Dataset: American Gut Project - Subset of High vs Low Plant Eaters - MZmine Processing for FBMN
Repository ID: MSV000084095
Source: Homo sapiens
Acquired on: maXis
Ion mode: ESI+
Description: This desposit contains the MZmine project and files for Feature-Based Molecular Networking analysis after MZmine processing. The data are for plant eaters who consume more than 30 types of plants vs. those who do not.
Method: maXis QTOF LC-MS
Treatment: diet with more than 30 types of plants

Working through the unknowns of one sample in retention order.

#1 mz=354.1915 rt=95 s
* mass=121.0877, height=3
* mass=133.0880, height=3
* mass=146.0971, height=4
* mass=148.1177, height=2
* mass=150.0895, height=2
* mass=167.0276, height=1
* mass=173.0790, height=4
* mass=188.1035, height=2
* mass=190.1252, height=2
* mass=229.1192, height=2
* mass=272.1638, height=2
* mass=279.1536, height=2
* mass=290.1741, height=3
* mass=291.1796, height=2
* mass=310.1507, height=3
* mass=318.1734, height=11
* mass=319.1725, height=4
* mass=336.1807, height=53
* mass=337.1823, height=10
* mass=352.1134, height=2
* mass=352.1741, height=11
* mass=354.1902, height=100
Tentative composition C18H28NO6+. A better scan would help confirm this.
Peak formulas, by exact mass: 354.1902: C18H28NO6+ precursor; 336.1807: C18H26NO5+; 290.1741: C17H24NO3+; 272.1638: C17H22NO2+

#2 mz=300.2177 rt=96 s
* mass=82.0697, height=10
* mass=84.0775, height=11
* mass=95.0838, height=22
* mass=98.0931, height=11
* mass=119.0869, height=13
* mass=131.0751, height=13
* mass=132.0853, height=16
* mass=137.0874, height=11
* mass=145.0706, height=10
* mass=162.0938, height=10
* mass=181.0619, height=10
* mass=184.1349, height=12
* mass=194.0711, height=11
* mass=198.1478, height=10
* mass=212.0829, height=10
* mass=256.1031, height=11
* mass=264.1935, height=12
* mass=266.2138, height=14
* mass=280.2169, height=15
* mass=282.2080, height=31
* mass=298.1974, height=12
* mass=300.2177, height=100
Tentative composition C16H30NO4+. A better scan would help confirm this.

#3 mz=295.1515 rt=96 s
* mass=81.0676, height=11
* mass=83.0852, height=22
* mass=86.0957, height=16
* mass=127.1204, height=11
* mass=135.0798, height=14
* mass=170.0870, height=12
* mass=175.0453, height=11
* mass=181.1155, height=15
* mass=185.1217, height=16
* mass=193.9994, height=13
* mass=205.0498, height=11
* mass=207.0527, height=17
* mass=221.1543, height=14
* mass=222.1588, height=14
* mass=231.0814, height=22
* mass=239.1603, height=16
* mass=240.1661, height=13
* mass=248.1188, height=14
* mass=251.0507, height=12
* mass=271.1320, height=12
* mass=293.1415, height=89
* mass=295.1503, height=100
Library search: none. No confident formula. Small ions: 86.0957 C5H12N+, 83.0852 C6H11+. Commonly read as 86.0957 (leucine or isoleucine immonium), though other structures fit.
